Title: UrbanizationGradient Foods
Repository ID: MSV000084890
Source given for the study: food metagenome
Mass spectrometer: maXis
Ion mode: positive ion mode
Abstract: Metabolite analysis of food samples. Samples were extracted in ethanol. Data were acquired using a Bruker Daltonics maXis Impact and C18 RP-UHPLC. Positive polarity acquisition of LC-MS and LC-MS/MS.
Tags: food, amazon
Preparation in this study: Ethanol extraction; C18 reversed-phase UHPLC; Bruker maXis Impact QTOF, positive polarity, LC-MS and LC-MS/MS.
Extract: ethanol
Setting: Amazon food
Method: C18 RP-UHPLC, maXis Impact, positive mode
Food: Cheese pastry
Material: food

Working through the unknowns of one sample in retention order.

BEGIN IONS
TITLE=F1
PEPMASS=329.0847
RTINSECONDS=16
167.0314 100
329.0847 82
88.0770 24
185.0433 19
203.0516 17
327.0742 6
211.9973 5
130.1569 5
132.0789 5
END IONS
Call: Best ion formula, uncertain: C12H18NaO9+.
Possible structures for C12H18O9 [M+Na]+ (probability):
- CC1OC(CO)=C(OC2OC(CO)C(O)C(O)C2O)C1=O, p=0.09
- C=CC(CC(=O)O)C(=O)OC1OC(CO)C(O)C(O)C1O, p=0.04
- other, p=0.87
Annotated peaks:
- 329.0847: C12H18NaO9+ (precursor)
- 185.0433: C6H10NaO5+ loss of C6H8O4
- 167.0314: C6H8NaO4+ loss of C6H10O5

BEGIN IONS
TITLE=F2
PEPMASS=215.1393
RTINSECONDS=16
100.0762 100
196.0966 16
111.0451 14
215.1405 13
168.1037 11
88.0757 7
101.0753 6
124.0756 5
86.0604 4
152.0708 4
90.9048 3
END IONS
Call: Ranked ion formulas (unconfirmed): C10H19N2O3+ (score 0.47, explains 55%). Low-mass fragments fit 111.0451 C6H7O2+, 100.0762 C5H10NO+, 88.0757 C4H10NO+.

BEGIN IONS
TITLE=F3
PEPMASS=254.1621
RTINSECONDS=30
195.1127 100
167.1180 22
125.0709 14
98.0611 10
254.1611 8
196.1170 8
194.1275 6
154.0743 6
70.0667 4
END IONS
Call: Tentatively Verpacamide A, NC(N)=NCCCC1NC(=O)C2CCCN2C1=O or a related isomer (C11H19N5O2, [M+H]+). Likely class: Carboxylic acids and derivatives.
Possible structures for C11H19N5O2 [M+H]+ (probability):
- Verpacamide A, NC(N)=NCCCC1NC(=O)C2CCCN2C1=O, p=0.68
- other, p=0.32
Annotated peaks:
- 254.1611: C11H20N5O2+ (precursor)
- 195.1127: C10H15N2O2+ loss of CH5N3
- 167.1180: C9H15N2O+ loss of C2H5N3O
- 125.0709: C6H9N2O+ loss of C5H11N3O
- 98.0611: C5H8NO+ loss of C6H12N4O

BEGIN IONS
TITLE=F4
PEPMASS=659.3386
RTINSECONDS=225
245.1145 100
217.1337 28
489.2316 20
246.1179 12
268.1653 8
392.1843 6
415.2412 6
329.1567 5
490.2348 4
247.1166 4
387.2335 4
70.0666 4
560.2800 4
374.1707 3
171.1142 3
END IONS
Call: [M+H]+ of C32H46N6O9; probably CC(NC(=O)C(N)C(C)C)C(=O)N1CCCC1C(=O)NC(Cc1ccccc1)C(=O)N1CCCC1C(=O)NC(CCC(=O)O)C(=O)O or a near isomer. Likely class: Carboxylic acids and derivatives.
Possible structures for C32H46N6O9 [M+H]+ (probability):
- CC(NC(=O)C(N)C(C)C)C(=O)N1CCCC1C(=O)NC(Cc1ccccc1)C(=O)N1CCCC1C(=O)NC(CCC(=O)O)C(=O)O, p=0.79
- other, p=0.21
Annotated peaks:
- 489.2316: C19H33N6O9+ loss of C13H14
- 217.1337: C13H17N2O+

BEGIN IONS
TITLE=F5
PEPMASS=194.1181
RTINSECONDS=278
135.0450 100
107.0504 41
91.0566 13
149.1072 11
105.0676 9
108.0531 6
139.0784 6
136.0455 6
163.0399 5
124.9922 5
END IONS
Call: Best ion formula, uncertain: C11H16NO2+. The call may need more than this one scan.
Annotated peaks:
- 135.0450: C8H7O2+ loss of C3H9N
- 107.0504: C7H7O+ loss of C4H9NO

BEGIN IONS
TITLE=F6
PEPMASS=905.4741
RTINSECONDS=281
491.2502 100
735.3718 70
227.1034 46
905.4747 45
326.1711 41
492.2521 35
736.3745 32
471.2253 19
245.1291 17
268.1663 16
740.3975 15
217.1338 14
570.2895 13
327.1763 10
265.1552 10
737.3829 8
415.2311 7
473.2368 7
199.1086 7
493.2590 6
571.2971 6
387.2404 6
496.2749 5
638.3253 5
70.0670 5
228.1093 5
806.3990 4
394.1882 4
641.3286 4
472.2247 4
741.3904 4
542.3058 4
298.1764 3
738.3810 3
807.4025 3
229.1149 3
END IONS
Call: [M+H]+ of C46H64N8O11; probably CC(NC(=O)C(N)C(C)C)C(=O)N1CCCC1C(=O)NC(Cc1ccccc1)C(=O)N1CCCC1C(=O)NC(CCC(=O)O)C(=O)NC(C(=O)NC(Cc1ccccc1)C(=O)O)C(C)C or a near isomer. Likely class: Carboxylic acids and derivatives.
Possible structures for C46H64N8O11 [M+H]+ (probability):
- CC(NC(=O)C(N)C(C)C)C(=O)N1CCCC1C(=O)NC(Cc1ccccc1)C(=O)N1CCCC1C(=O)NC(CCC(=O)O)C(=O)NC(C(=O)NC(Cc1ccccc1)C(=O)O)C(C)C, p=0.78
- other, p=0.22
Annotated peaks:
- 905.4747: C46H65N8O11+ (precursor)
- 806.3990: C42H56N5O11+ loss of C4H9N3
- 638.3253: C38H44N3O6+
- 571.2971: C26H43N4O10+
- 570.2895: C24H40N7O9+
- 326.1711: C15H24N3O5+
- 268.1663: C13H22N3O3+
- 265.1552: C14H21N2O3+
- 245.1291: C14H17N2O2+
- 227.1034: C10H15N2O4+
- 217.1338: C13H17N2O+
- 199.1086: C9H15N2O3+

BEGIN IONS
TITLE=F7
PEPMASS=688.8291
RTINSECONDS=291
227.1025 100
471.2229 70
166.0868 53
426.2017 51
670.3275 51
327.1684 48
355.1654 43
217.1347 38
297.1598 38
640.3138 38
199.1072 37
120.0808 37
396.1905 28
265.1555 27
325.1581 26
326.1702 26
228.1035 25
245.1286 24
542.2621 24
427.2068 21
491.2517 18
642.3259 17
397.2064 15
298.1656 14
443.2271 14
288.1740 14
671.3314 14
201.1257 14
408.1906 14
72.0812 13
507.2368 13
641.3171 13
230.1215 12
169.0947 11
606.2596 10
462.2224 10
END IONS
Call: Low-mass fragments fit 120.0808 C8H10N+, 72.0812 C4H10N+. Possible markers: 120.0808 (phenylalanine immonium).

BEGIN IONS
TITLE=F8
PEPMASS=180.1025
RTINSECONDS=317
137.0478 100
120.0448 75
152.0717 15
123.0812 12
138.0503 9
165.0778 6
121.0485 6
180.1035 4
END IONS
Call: [M+H]+ of C10H13NO2; best candidate, uncertain: ethyl 4-(methylamino)benzoate, CCOC(=O)c1ccc(NC)cc1. Likely class: Benzene and substituted derivatives.
Possible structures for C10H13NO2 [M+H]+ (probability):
- ethyl 4-(methylamino)benzoate, CCOC(=O)c1ccc(NC)cc1, p=0.60
- other, p=0.40
Annotated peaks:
- 180.1035: C10H14NO2+ (precursor)
- 152.0717: C8H10NO2+ loss of C2H4
- 137.0478: C7H7NO2+•
- 120.0448: C7H6NO+ loss of C3H8O
